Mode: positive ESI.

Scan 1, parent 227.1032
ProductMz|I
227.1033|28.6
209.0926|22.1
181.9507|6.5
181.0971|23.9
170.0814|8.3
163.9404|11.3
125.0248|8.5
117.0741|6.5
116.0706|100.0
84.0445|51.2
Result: [M+H]+ of C10H14N2O4; a weak lead is PyroGlu-Pro, O=C1CCC(C(=O)N2CCCC2C(=O)O)N1 or something close to it. Retention time: 35 s.
Peak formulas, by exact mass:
- 84.0445 C4H6NO+
- 116.0706 C5H10NO2+
- 170.0814 C8H12NO3+ (C2H3NO lost)
- 181.0971 C9H13N2O2+ (CH2O2 lost)
- 209.0926 C10H13N2O3+ (H2O lost)
- 227.1033 C10H15N2O4+ precursor
Possible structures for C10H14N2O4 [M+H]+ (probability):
- PyroGlu-Pro, O=C1CCC(C(=O)N2CCCC2C(=O)O)N1 (0.20)
- CC1=NC(C(=O)N2CCCC2C(=O)O)CO1 (0.05)
- none of these (0.75)

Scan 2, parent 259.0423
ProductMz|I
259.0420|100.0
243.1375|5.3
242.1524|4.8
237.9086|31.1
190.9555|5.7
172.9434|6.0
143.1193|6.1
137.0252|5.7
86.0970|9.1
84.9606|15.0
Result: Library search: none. No confident formula. Retention time: 37 s.

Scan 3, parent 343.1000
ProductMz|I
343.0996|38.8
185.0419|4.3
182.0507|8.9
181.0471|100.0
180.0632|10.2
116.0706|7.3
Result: Best ion formula, uncertain: C13H20NaO9+. Retention time: 32 s.
Peak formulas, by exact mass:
- 181.0471 C7H10NaO4+
- 185.0419 C6H10NaO5+
- 343.0996 C13H20NaO9+ precursor

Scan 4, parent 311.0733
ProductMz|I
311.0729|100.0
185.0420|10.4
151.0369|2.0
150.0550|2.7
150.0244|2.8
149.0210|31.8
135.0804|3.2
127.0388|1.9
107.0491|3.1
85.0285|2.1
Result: Best ion formula, uncertain: C12H16NaO8+. May be an in-source fragment. Retention time: 32 s.
Peak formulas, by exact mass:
- 85.0285 C4H5O2+
- 107.0491 C7H7O+
- 127.0388 C6H7O3+
- 135.0804 C9H11O+
- 149.0210 C6H6NaO3+
- 151.0369 C6H8NaO3+
- 185.0420 C6H10NaO5+
- 311.0729 C12H16NaO8+ precursor

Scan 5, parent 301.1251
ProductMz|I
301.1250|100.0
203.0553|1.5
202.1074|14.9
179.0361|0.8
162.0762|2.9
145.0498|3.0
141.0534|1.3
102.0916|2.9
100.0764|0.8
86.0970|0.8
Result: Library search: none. No confident formula. Low-mass fragments fit 162.0762 C6H12NO4+, 145.0498 C6H9O4+, 86.0970 C5H12N+. Retention time: 35 s.

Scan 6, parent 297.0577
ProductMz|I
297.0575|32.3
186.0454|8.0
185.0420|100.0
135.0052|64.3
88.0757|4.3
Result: Best ion formula, uncertain: C11H14NaO8+. Retention time: 32 s.
Peak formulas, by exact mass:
- 135.0052 C5H4NaO3+
- 185.0420 C6H10NaO5+
- 297.0575 C11H14NaO8+ precursor
Possible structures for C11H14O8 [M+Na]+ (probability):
- O=C(OC1OC(CO)C(O)C(O)C1O)c1ccco1 (in silico) (0.13)
- Erigeroside, O=c1ccocc1OC1OC(CO)C(O)C(O)C1O (0.03)
- none of these (0.84)

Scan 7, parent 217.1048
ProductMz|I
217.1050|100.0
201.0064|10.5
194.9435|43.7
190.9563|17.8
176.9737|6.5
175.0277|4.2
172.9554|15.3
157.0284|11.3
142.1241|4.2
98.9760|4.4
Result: Reads as inorganic or metal-containing ion. This scan alone may not settle the call. Retention time: 31 s.

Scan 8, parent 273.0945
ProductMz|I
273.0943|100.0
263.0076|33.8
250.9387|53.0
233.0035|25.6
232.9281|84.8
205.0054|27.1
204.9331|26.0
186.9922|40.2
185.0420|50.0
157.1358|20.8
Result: Best ion formula, uncertain: C10H18NaO7+. This scan alone may not settle the call. Much of the strong signal is not assigned to this ion. Retention time: 38 s.

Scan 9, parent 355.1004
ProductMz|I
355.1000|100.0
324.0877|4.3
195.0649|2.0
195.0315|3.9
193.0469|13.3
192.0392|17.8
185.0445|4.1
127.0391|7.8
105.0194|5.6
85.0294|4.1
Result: [M+Na]+ of C14H20O9; a weak lead is Leonuriside A, COc1cc(O)cc(OC)c1OC1OC(CO)C(O)C(O)C1O or something close to it. Retention time: 36 s.
Peak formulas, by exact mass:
- 85.0294 C4H5O2+
- 127.0391 C6H7O3+
- 185.0445 C8H9O5+
- 192.0392 C8H9NaO4+•
- 193.0469 C8H10NaO4+
- 195.0649 C10H11O4+
- 355.1000 C14H20NaO9+ precursor
Possible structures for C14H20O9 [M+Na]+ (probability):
- Leonuriside A, COc1cc(O)cc(OC)c1OC1OC(CO)C(O)C(O)C1O (0.18)
- Koaburaside, COc1cc(OC2OC(CO)C(O)C(O)C2O)cc(OC)c1O (0.08)
- none of these (0.74)

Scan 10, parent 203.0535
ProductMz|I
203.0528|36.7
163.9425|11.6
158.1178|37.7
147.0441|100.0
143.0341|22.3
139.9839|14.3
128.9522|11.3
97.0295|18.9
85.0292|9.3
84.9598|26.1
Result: Best ion formula, uncertain: C6H12NaO6+. This scan alone may not settle the call. Much of the strong signal is not assigned to this ion. Retention time: 30 s.

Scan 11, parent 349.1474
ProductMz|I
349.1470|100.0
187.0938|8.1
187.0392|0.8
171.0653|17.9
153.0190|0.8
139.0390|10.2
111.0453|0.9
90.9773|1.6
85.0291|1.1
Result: C13H26NaO9+; most likely C13H26O9 as [M+Na]+. No structure assigned. Retention time: 37 s.
Peak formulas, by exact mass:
- 85.0291 C4H5O2+
- 139.0390 C7H7O3+
- 153.0190 C7H5O4+
- 171.0653 C8H11O4+
- 187.0938 C7H16NaO4+
- 349.1470 C13H26NaO9+ precursor

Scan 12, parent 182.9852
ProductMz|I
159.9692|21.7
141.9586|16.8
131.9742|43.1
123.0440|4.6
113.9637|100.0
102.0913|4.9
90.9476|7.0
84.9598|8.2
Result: Reads as inorganic or metal-containing ion. Retention time: 33 s.

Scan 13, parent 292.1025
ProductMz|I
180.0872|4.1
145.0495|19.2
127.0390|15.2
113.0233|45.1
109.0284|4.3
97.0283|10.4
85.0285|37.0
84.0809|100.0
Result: Best ion formula, uncertain: C11H18NO8+. Retention time: 34 s.
Peak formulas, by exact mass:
- 85.0285 C4H5O2+
- 97.0283 C5H5O2+
- 109.0284 C6H5O2+
- 113.0233 C5H5O3+
- 127.0390 C6H7O3+
- 145.0495 C6H9O4+
- 180.0872 C6H14NO5+

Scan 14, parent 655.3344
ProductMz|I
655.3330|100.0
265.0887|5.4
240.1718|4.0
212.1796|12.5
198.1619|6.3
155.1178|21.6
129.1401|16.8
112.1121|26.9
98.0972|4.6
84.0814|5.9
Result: C34H47N4O9+; most likely C34H46N4O9 as [M+H]+. No structure assigned. This scan alone may not settle the call. Retention time: 34 s.
Peak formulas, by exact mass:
- 84.0814 C5H10N+
- 98.0972 C6H12N+
- 112.1121 C7H14N+
- 155.1178 C8H15N2O+
- 265.0887 C20H11N+•
- 655.3330 C34H47N4O9+ precursor

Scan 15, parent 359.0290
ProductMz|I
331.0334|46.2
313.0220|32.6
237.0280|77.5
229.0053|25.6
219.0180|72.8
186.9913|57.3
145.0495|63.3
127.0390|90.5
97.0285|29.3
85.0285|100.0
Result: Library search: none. No confident formula. Losses from the precursor: CO to 331.0334. Low-mass fragments fit 145.0495 C6H9O4+, 127.0390 C6H7O3+, 97.0285 C5H5O2+, 85.0285 C4H5O2+. Retention time: 33 s.

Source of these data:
Sample origin: Zea mays with Bacillus subtilis
Mass spectrometer: Q-Exactive
Preparation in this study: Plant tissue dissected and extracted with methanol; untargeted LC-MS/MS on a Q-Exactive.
Treatment: Bacillus subtilis inoculation
Extract: methanol
Material: corn plant tissue
Title: Corn-Bacillus Interaction V
Tags: Metabolomics, LC-MS/MS, Corn, Plant Microbe interaction
